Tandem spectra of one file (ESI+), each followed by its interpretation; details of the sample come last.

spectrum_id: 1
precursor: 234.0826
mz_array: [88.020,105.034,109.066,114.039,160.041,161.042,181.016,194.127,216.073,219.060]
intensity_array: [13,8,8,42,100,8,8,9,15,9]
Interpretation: Mass differences fit H2O to 216.073. RT = 103 s

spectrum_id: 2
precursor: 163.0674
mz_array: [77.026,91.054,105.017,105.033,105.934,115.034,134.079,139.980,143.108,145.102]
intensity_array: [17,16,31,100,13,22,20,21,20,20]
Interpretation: No annotation. RT = 125 s

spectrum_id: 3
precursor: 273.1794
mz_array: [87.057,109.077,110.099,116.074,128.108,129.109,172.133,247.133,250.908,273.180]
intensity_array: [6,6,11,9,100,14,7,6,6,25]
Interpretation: C13H25N2O4+; most likely C13H24N2O4 as [M+H]+. No structure assigned. This scan alone may not settle the call. Estimated probability 0.79. RT = 44 s.
Assigned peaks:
273.180 precursor
172.133 C9H18NO2+ loss of C4H7NO2
128.108 C7H14NO+ loss of C6H11NO3
109.077 C6H9N2+ loss of C7H16O4

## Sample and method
Source: Homo sapiens
Acquired on: impact
Preparation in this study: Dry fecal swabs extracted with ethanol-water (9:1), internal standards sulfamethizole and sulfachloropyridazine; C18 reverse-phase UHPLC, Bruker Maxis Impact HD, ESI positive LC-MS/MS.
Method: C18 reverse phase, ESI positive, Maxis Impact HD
Extract: ethanol-water (9:1)
Time: day 12
Material: feces
Clinical group: healthy
Project: Malawi Legume Study
Keywords: Stool, metabolomics
